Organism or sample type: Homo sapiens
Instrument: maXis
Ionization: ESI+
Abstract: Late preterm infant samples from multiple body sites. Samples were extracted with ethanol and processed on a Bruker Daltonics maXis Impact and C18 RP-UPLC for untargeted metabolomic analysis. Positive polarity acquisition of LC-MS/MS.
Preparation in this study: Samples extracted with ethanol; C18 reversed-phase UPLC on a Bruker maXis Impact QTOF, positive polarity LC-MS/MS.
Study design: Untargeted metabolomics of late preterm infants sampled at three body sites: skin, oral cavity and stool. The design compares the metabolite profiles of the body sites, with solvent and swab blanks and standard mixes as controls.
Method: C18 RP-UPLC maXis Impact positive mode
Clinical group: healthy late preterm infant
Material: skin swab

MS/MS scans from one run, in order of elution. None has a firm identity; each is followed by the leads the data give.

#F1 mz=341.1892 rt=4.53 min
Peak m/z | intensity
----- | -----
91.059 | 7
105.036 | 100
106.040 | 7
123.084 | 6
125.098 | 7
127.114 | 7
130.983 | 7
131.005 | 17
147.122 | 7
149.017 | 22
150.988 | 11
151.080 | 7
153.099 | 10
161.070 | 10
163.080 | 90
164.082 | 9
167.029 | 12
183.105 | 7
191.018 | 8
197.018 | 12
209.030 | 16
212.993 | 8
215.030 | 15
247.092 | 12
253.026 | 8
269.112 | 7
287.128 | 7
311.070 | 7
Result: Low-mass fragments fit 127.114 C8H15O+, 125.098 C8H13O+. Candidate ion formulas, none certain: C17H29N2O3S+, score 0.09. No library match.

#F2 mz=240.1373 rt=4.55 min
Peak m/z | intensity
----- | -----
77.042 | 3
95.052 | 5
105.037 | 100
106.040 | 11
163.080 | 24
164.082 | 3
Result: Candidate ion formulas, none certain: C8H22N3O3S+, score 0.31. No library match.

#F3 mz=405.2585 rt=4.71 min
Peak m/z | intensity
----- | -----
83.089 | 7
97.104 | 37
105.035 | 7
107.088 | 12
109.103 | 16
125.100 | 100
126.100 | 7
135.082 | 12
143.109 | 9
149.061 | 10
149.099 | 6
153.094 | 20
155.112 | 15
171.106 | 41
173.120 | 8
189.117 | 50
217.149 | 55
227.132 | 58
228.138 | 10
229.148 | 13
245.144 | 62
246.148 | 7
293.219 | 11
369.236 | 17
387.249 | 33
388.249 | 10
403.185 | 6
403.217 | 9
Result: Neutral losses: H2O to 387.249, 2 H2O to 369.236. Low-mass fragments fit 109.103 C8H13+. No confident formula. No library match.

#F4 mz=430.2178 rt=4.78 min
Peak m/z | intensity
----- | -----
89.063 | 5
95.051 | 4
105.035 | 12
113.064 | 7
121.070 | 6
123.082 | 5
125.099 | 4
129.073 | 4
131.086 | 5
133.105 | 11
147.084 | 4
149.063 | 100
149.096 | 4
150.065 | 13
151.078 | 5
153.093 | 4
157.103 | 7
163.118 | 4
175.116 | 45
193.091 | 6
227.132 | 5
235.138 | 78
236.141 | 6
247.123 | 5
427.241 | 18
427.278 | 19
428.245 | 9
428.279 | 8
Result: Candidate ion formulas, none certain: C23H32N3O3S+, score 0.12. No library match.

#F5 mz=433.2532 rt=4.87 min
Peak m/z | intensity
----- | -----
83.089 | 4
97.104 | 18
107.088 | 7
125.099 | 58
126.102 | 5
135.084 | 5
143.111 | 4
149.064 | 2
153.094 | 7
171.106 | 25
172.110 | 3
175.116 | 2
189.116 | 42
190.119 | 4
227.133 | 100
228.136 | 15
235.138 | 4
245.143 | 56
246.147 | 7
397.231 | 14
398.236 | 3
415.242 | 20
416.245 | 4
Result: Neutral losses: H2O to 415.242, 2 H2O to 397.231. No confident formula. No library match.

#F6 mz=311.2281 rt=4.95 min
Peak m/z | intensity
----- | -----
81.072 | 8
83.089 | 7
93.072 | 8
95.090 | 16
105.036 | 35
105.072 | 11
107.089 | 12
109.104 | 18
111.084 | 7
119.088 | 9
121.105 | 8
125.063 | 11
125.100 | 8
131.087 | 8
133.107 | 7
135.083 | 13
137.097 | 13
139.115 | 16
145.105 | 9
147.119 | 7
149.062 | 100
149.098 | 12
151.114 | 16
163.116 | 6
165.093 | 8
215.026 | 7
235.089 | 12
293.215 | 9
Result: Low-mass fragments fit 81.072 C6H9+. No confident formula. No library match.

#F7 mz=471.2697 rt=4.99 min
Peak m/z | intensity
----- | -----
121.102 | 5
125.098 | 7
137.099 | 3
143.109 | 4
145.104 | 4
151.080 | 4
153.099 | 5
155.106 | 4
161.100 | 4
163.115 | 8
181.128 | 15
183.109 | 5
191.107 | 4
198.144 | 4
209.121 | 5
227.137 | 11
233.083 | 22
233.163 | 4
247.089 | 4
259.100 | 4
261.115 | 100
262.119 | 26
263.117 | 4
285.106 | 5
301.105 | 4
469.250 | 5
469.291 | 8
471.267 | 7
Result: Ion formula probably C26H40NaO6+. This ion alone may not settle the call.
Assigned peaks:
121.102 = C9H13+
125.098 = C8H13O+
233.083 = C13H13O4+
261.115 = C15H17O4+

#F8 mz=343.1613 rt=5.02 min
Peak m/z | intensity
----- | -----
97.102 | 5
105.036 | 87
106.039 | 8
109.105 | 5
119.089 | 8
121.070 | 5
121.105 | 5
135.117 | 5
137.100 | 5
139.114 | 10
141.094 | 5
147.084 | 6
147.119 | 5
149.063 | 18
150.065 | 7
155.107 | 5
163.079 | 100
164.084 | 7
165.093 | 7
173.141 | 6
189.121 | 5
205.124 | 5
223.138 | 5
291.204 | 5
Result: Ion formula probably C20H24ClN2O+. This scan alone may not settle the call. Some main peaks are unassigned, so the spectrum may be mixed.

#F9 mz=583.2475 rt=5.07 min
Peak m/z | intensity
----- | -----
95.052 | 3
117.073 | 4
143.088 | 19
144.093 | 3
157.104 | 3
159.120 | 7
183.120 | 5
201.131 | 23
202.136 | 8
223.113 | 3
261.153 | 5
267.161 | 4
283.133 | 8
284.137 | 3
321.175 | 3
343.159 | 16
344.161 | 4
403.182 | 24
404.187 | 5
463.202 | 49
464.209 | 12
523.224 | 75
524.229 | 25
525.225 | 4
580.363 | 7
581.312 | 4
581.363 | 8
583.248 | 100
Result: Neutral losses: C2H4O2 to 523.224, C6H12O6 to 403.182. No confident formula. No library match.

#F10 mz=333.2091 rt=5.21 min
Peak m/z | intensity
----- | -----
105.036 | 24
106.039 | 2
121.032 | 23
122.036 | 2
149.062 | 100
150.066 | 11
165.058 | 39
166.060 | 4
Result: Ion formula probably C20H29O4+. This scan alone may not settle the call. Some main peaks are unassigned, so the spectrum may be mixed.

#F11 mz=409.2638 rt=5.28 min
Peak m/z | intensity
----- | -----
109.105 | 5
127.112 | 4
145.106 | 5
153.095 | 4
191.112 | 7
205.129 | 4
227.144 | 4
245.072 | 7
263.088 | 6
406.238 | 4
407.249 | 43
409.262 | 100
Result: Ion formula probably C23H37O6+. This scan alone may not settle the call.

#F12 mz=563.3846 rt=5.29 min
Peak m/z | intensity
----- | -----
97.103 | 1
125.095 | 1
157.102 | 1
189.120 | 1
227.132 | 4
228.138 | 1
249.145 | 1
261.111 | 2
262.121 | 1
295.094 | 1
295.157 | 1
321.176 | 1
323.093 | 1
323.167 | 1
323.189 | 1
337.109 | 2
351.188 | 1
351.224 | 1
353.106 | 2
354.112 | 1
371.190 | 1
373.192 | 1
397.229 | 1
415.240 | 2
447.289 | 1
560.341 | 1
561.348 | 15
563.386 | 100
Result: Low-mass fragments fit 157.102 C12H13+, 97.103 C7H13+. No confident formula. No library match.

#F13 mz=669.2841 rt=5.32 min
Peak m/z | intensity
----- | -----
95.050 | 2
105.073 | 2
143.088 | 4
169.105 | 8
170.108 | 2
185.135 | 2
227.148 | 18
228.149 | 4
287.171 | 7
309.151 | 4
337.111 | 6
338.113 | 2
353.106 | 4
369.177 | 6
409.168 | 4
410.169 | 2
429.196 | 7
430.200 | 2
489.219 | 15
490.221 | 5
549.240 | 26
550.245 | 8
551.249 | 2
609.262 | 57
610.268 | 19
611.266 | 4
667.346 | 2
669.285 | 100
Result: Neutral losses: C2H4O2 to 609.262, C6H12O6 to 489.219. No confident formula. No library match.

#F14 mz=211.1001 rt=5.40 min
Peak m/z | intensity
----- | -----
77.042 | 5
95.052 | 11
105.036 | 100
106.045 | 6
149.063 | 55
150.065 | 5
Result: Candidate ion formulas, none certain: C8H19O4S+, score 0.19. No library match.

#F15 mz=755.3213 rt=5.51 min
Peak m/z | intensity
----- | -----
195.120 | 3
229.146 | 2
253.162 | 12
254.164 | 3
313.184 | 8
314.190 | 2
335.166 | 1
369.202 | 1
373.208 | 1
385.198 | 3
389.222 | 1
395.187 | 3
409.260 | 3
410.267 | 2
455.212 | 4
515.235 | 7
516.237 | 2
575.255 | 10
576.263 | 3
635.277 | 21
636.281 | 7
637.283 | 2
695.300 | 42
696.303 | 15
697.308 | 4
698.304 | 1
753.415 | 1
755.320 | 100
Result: Neutral losses: C2H4O2 to 695.300, C6H12O6 to 575.255. No confident formula. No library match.
